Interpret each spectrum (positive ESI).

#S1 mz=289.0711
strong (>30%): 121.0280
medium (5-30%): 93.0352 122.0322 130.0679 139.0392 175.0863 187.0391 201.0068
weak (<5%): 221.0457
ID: C15H13O6+; most likely C15H12O6 as [M+H]+. No structure assigned. This scan alone may not settle the call. (p = 0.74). Observed at 3.8 min.
Peaks:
  121.0280 = C7H5O2+
  139.0392 = C7H7O3+
  187.0391 = C11H7O3+

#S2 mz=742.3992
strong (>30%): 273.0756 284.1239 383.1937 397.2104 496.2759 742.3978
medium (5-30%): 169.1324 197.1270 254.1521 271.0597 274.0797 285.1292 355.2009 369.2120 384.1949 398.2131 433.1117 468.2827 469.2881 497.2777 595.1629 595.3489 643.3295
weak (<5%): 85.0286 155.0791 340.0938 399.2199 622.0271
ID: [M+H]+ of C33H55N7O12; a weak lead is CCC(C)C(NC(=O)C(CCC(=O)O)NC(=O)CNC(=O)C1CCCN1C(=O)C(N)C(C)C)C(=O)NC(C(=O)NC(CCC(=O)O)C(=O)O)C(C)C or something close to it. (p = 0.59). Observed at 3.8 min.
Peaks:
  85.0286 = C4H5O2+
  197.1270 = C8H15N5O+•
  271.0597 = C15H11O5+
  273.0756 = C15H13O5+
  284.1239 = C12H18N3O5+
  355.2009 = C21H27N2O3+
  369.2120 = C16H33O9+
  399.2199 = C13H31N6O8+
  468.2827 = C22H38N5O6+
  643.3295 = C28H47N6O11+ loss of C5H9NO
  742.3978 = C33H56N7O12+ precursor
Candidates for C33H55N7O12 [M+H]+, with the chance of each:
  0.59 CCC(C)C(NC(=O)C(CCC(=O)O)NC(=O)CNC(=O)C1CCCN1C(=O)C(N)C(C)C)C(=O)NC(C(=O)NC(CCC(=O)O)C(=O)O)C(C)C
  0.03 CC(C)CC(NC(=O)C(CCC(=O)O)NC(=O)CNC(=O)C1CCCN1C(=O)C(N)C(C)C)C(=O)NC(C(=O)NC(CCC(=O)O)C(=O)O)C(C)C (in silico)
  0.38 not listed

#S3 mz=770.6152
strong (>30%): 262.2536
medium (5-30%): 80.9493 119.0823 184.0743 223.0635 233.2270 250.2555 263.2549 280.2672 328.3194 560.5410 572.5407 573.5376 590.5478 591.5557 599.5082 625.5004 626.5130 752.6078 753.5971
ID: C44H84NO9+; most likely C44H83NO9 as [M+H]+. No structure assigned. Likely class: Sphingolipids. This scan alone may not settle the call. (p = 0.92). Observed at 11.1 min.
Peaks:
  233.2270 = C17H29+
  262.2536 = C18H32N+
  560.5410 = C37H70NO2+
  572.5407 = C38H70NO2+
  573.5376 = C42H69+

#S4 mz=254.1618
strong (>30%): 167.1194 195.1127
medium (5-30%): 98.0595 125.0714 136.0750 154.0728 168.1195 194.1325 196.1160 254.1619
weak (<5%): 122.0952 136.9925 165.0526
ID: [M+H]+ of C11H19N5O2; a weak lead is Verpacamide A, NC(N)=NCCCC1NC(=O)C2CCCN2C1=O or something close to it. Likely class: Carboxylic acids and derivatives. (p = 0.68). Observed at 1.1 min.
Peaks:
  98.0595 = C5H8NO+
  125.0714 = C6H9N2O+
  136.0750 = C8H10NO+
  154.0728 = C5H8N5O+
  195.1127 = C10H15N2O2+ loss of CH5N3
  254.1619 = C11H20N5O2+ precursor
Candidates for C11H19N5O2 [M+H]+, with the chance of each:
  0.68 Verpacamide A, NC(N)=NCCCC1NC(=O)C2CCCN2C1=O
  0.32 not listed

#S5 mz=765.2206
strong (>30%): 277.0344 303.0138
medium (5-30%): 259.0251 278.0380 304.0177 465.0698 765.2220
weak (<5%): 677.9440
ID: Ion formula probably C33H42NaO19+. This scan alone may not settle the call. (p = 0.64). Observed at 3.8 min.
Peaks:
  277.0344 = C13H9O7+
  465.0698 = C11H22NaO18+
  765.2220 = C33H42NaO19+ precursor

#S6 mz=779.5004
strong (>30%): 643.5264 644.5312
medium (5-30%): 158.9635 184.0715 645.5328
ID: Ion formula probably C42H77KO8P+. This ion alone may not settle the call. Observed at 12.8 min.

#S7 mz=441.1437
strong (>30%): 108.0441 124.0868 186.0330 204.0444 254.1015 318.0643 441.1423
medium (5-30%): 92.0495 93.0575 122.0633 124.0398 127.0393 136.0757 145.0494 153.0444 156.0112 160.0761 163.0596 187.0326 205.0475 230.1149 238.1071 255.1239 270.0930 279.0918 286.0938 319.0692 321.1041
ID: Likely Cc1cc(C)nc(NS(=O)(=O)c2ccc(NC3OC(CO)C(O)C(O)C3O)cc2)n1 (C18H24N4O7S, [M+H]+). Likely class: Benzene and substituted derivatives. (p = 0.74). Observed at 3.1 min.
Peaks:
  92.0495 = C6H6N+
  108.0441 = C6H6NO+
  122.0633 = C4H12NOS+
  124.0398 = C6H6NO2+
  124.0868 = C6H10N3+ (*Nc1nc(C)cc(C)n1)
  127.0393 = C6H7O3+
  136.0757 = C8H10NO+
  145.0494 = C6H9O4+
  156.0112 = C6H6NO2S+
  160.0761 = C10H10NO+
  163.0596 = C6H11O5+ (*C1OC(CO)C(O)C(O)C1O)
  187.0326 = C10H7N2S+
  238.1071 = C12H16NO4+
  254.1015 = C12H16NO5+ (*c1ccc(NC2OC(CO)C(O)C(O)C2O)cc1)
  255.1239 = C14H15N4O+
  279.0918 = C12H15N4O2S+ (*Nc1ccc(S(=O)(=O)Nc2nc(C)cc(C)n2)cc1)
  318.0643 = C12H16NO7S+ (*S(=O)(=O)c1ccc(NC2OC(CO)C(O)C(O)C2O)cc1)
  441.1423 = C18H25N4O7S+ precursor
Candidates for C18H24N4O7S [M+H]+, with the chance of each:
  0.74 Cc1cc(C)nc(NS(=O)(=O)c2ccc(NC3OC(CO)C(O)C(O)C3O)cc2)n1
  0.26 not listed

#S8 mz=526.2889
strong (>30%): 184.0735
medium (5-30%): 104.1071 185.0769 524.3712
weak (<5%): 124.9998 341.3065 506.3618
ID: Fragments with one fitting formula: 104.1071 C5H14NO+. Commonly read as 104.1071 (choline), though other structures fit. Tentative formulas, best first: C27H41N3NaO6+ (71% of fragment height). Observed at 7.7 min.

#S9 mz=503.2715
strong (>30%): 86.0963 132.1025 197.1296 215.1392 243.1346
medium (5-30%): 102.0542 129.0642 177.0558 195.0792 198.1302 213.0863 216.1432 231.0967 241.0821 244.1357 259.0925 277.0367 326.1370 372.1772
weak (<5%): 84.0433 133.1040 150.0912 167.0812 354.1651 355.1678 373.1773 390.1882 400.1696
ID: [M+H]+ of C22H38N4O9; a weak lead is CC(C)CC(N)C(=O)NC(CCC(=O)O)C(=O)NC(CCC(=O)O)C(=O)NC(CC(C)C)C(=O)O or something close to it. Likely class: Polypeptides. (p = 0.52). Observed at 3.8 min.
Peaks:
  86.0963 = C5H12N+
  102.0542 = C4H8NO2+
  132.1025 = C6H14NO2+
  167.0812 = C8H11N2O2+
  213.0863 = C9H13N2O4+
  215.1392 = C10H19N2O3+
  231.0967 = C9H15N2O5+
  241.0821 = C10H13N2O5+
  243.1346 = C11H19N2O4+
  259.0925 = C10H15N2O6+
  372.1772 = C16H26N3O7+
Candidates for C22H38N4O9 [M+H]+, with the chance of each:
  0.34 CC(C)CC(N)C(=O)NC(CCC(=O)O)C(=O)NC(CCC(=O)O)C(=O)NC(CC(C)C)C(=O)O
  0.66 not listed

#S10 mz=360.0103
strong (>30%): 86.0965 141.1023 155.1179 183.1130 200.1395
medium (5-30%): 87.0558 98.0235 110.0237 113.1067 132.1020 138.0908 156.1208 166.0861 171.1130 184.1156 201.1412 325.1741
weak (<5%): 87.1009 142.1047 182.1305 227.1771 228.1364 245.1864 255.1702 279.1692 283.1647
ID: Fragments with one fitting formula: 155.1179 C8H15N2O+, 141.1023 C7H13N2O+, 132.1020 C6H14NO2+, 110.0237 C5H4NO2+, 98.0235 C4H4NO2+, 87.0558 C3H7N2O+, 86.0965 C5H12N+. Commonly read as 86.0965 (leucine or isoleucine immonium), though other structures fit. Observed at 3.9 min.

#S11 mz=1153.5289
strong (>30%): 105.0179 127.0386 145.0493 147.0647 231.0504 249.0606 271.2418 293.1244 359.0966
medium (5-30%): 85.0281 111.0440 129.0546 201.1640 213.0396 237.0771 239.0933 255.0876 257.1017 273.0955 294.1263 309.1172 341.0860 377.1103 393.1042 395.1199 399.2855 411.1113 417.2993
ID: Ion formula probably C53H85O27+. Likely class: Prenol lipids. (p = 0.88). Observed at 5.3 min.
Peaks:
  85.0281 = C4H5O2+
  105.0179 = C3H5O4+
  111.0440 = C6H7O2+
  127.0386 = C6H7O3+
  129.0546 = C6H9O3+
  145.0493 = C6H9O4+
  147.0647 = C6H11O4+
  201.1640 = C15H21+
  213.0396 = C9H9O6+
  231.0504 = C9H11O7+
  249.0606 = C9H13O8+
  257.1017 = C12H17O6+
  271.2418 = C20H31+
  309.1172 = C12H21O9+
  341.0860 = C15H17O9+
  359.0966 = C15H19O10+
  395.1199 = C15H23O12+
  417.2993 = C26H41O4+

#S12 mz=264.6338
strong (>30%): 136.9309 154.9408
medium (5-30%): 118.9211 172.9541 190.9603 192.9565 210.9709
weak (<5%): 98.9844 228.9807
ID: Likely inorganic or metal-containing ion. (p = 0.80). Observed at 7.1 min.

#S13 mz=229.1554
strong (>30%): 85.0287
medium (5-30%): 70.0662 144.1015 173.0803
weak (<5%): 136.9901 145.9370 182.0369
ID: Fragments with one fitting formula: 144.1015 C7H14NO2+, 85.0287 C4H5O2+. Tentative formulas, best first: C11H21N2O3+ (52% of fragment height). Observed at 1.7 min.

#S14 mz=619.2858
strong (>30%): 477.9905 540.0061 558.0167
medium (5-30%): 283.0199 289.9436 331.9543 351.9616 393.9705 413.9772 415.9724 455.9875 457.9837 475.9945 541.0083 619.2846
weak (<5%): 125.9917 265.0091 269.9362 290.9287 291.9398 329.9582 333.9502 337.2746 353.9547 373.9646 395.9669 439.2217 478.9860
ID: Ion formula C27H49NaO12P+; adduct and structure open. This scan alone may not settle the call. Some main peaks are unassigned, so the spectrum may be mixed. Observed at 6.8 min.

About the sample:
Source given for the study: food metagenome
MS platform: maXis
Preparation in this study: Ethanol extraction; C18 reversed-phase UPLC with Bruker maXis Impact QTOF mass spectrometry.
Method: C18 RP-UPLC, Bruker maXis Impact QTOF
Extract: ethanol
Material: food
Data set: ONR - Human Diet - QTOF
